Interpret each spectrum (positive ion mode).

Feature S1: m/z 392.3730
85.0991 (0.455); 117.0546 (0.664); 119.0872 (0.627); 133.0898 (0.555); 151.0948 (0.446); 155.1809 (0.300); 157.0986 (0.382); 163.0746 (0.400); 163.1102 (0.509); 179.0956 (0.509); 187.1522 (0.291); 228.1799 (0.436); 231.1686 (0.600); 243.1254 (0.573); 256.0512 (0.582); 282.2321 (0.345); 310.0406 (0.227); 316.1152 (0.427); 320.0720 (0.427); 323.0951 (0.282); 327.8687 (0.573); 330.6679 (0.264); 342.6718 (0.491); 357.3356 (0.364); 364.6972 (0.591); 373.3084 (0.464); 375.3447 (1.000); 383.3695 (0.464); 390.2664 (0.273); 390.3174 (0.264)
Composition C22H50NO4+; not identified further. This scan alone may not settle the call. Much of the strong signal is not assigned to this ion. Retention 8.4 min.

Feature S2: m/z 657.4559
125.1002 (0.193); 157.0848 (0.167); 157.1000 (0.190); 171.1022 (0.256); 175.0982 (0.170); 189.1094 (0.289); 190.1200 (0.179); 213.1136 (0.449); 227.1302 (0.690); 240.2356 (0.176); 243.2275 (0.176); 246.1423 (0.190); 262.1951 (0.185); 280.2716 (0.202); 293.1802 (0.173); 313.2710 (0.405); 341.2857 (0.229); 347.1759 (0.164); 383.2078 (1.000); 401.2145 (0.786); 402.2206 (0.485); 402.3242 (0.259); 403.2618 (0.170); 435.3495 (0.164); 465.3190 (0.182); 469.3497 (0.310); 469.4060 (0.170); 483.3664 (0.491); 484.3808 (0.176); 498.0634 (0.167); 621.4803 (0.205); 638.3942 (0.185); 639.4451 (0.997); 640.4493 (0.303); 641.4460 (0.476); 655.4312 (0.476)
Best ion formula, uncertain: C36H65O10+. Another ion of the same compound would help confirm this. Retention 8.4 min.

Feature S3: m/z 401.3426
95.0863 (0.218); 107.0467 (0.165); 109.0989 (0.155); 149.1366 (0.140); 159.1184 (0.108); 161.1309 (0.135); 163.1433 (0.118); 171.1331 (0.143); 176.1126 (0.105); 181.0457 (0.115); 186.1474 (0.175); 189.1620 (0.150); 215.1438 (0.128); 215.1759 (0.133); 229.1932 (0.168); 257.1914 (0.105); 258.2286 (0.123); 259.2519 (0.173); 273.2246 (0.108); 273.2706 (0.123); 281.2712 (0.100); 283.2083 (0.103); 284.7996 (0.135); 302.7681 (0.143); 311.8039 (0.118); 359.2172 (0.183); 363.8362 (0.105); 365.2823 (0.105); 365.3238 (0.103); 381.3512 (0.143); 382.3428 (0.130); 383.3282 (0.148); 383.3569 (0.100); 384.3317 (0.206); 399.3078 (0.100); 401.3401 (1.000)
Best ion formula, uncertain: C27H45O2+. Much of the strong signal is not assigned to this ion. Retention 8.5 min.

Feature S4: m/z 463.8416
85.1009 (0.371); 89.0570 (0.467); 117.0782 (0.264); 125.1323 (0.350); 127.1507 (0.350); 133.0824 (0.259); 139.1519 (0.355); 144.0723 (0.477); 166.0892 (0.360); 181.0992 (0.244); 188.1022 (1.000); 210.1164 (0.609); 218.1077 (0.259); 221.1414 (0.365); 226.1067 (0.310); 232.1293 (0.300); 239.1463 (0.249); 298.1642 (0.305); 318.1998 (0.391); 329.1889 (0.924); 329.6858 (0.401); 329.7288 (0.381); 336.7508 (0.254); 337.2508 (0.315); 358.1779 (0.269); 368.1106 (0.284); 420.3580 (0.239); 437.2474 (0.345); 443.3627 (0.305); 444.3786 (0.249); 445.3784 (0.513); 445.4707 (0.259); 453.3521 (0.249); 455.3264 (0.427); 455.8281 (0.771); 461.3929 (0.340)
Low-mass fragments fit 125.1323 C9H17+, 85.1009 C6H13+. Retention 8.7 min.

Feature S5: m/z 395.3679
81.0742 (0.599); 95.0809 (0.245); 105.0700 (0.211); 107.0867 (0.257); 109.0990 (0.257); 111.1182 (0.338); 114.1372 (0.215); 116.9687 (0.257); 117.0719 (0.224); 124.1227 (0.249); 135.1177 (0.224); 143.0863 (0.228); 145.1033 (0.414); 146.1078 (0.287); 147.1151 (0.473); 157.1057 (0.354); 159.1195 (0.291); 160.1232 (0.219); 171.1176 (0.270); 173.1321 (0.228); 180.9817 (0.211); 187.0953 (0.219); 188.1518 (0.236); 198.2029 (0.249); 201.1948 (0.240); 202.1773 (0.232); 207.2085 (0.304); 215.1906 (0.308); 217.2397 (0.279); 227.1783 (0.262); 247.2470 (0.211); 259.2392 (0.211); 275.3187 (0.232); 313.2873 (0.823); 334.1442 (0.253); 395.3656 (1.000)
Best ion formula, uncertain: C29H47+. This scan alone may not settle the call. Much of the strong signal is not assigned to this ion. Retention 8.8 min.

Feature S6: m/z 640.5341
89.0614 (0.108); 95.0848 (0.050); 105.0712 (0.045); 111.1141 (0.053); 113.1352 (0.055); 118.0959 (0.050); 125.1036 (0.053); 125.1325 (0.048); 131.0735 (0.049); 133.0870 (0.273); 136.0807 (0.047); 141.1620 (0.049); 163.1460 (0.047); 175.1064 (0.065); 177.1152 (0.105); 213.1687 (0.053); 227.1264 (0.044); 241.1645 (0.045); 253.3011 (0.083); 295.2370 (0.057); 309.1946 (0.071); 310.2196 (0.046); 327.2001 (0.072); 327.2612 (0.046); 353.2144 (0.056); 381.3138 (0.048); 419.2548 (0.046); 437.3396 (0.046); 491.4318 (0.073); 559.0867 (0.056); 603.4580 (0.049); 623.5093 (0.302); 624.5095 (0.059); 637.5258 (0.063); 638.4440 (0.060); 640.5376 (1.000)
Best ion formula, uncertain: C34H74NO9+. Retention 8.8 min.

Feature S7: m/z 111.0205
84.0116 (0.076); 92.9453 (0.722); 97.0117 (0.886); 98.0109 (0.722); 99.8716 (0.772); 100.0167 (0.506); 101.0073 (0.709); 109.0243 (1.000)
Best ion formula, uncertain: C2H8O3P+. Much of the strong signal is not assigned to this ion. Retention 8.8 min.

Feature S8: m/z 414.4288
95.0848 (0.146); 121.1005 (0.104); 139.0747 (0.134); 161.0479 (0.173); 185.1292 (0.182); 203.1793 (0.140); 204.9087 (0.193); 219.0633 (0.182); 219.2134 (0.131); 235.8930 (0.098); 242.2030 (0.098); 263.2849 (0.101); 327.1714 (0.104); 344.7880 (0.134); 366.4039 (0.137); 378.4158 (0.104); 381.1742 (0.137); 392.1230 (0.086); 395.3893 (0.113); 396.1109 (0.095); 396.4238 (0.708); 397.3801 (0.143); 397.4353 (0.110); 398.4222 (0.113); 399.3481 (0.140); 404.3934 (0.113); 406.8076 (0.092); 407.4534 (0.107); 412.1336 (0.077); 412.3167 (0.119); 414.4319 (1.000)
Best ion formula, uncertain: C26H56NO2+. Retention 8.9 min.

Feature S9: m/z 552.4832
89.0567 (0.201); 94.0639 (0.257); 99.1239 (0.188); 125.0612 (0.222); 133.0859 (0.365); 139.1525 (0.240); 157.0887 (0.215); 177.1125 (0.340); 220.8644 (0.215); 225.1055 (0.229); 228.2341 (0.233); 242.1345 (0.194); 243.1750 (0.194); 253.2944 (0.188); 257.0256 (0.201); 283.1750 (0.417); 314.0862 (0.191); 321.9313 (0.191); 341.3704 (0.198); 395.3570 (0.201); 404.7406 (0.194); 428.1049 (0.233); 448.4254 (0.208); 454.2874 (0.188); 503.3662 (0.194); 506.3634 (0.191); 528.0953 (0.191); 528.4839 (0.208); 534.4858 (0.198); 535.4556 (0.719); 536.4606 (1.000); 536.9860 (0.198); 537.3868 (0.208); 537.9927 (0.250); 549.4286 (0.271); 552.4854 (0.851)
Composition C30H66NO7+; not identified further. This scan alone may not settle the call. Retention 8.9 min.

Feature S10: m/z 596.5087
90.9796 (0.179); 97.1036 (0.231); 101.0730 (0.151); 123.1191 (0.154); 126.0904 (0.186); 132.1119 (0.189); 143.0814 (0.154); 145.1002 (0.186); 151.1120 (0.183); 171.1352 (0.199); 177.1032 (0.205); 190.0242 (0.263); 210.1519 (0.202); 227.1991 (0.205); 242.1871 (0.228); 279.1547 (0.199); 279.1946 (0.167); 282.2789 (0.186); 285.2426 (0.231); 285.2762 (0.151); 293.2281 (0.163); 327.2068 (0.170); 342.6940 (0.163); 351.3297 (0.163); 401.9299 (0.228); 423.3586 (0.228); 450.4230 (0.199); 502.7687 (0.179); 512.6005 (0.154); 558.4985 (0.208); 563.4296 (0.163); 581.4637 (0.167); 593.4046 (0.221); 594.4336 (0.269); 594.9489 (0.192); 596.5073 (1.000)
Composition C32H70NO8+; not identified further. This scan alone may not settle the call. Retention 8.9 min.

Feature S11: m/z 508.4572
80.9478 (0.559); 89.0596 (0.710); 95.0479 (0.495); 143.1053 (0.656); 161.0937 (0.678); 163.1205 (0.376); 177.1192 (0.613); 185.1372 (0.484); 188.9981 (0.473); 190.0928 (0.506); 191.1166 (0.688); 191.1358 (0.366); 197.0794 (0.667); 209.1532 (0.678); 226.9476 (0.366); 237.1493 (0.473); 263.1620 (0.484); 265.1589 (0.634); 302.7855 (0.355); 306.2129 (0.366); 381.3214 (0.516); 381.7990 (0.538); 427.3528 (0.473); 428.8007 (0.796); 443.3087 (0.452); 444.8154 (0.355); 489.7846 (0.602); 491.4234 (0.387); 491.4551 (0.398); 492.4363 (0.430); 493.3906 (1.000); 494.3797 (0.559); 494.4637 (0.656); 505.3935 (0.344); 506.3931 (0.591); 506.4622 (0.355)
Composition C28H62NO6+; not identified further. This scan alone may not settle the call. Much of the strong signal is not assigned to this ion. Retention 8.9 min.

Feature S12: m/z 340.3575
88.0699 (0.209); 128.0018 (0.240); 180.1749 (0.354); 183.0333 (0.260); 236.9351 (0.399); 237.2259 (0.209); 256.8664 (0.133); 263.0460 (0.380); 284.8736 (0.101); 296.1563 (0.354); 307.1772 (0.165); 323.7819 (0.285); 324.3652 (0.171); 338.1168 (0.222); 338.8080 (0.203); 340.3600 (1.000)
Best ion formula, uncertain: C22H46NO+. This scan alone may not settle the call. Much of the strong signal is not assigned to this ion. Retention 9.0 min.

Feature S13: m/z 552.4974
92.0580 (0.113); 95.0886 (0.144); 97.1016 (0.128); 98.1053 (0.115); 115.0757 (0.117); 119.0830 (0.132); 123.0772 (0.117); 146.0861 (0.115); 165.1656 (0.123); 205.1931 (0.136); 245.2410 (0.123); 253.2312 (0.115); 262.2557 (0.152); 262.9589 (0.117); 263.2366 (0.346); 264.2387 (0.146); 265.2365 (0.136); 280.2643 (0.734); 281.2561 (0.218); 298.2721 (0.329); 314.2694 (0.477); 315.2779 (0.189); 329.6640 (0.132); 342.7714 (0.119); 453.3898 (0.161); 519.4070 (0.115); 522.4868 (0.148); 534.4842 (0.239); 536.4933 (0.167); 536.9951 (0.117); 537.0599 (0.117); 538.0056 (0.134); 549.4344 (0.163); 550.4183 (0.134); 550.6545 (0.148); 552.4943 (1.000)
Composition C34H66NO4+; not identified further. Retention 9.0 min.

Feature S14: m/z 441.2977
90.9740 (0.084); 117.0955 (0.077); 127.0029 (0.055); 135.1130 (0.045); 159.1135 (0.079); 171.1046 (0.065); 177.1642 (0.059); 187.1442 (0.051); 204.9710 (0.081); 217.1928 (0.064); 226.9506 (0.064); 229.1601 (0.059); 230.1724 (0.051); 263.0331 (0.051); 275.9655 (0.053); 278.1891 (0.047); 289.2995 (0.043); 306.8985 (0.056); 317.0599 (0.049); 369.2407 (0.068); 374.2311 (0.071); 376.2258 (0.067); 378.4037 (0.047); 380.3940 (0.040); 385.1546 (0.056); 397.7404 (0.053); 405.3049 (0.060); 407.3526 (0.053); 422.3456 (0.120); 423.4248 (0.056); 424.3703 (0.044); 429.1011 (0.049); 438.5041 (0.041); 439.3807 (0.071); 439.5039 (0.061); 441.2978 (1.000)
Best ion formula, uncertain: C26H42NaO4+. Another ion of the same compound would help confirm this. Retention 9.1 min.

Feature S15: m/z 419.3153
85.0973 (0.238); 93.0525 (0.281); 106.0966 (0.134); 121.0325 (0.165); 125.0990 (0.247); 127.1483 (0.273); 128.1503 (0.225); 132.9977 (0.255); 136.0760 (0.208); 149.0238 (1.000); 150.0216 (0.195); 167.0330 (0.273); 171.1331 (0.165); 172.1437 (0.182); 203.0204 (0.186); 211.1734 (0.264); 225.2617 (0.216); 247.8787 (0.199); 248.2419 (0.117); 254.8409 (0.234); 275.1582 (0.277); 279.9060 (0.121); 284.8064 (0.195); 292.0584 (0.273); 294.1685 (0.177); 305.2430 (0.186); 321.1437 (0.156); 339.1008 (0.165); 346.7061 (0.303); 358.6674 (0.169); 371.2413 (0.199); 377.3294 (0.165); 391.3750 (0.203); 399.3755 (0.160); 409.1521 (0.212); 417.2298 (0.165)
Best ion formula, uncertain: C26H43O4+. Much of the strong signal is not assigned to this ion. Retention 9.1 min.

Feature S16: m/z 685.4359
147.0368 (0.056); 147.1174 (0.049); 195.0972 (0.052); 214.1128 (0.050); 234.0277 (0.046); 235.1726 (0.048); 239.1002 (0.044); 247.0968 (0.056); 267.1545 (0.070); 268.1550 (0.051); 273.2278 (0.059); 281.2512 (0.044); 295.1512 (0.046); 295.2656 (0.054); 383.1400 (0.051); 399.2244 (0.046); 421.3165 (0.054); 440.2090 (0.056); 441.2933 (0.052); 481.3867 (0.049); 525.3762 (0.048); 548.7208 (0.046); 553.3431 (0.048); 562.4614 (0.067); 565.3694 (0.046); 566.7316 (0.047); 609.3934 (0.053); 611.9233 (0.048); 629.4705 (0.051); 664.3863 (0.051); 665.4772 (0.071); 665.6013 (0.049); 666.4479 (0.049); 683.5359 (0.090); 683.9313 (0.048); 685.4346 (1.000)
Composition C42H63NaO4P+; not identified further. Another ion of the same compound would help confirm this. Retention 9.1 min.

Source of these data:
Organism listed for the study: Homo sapiens
Mass spectrometer: maXis
Preparation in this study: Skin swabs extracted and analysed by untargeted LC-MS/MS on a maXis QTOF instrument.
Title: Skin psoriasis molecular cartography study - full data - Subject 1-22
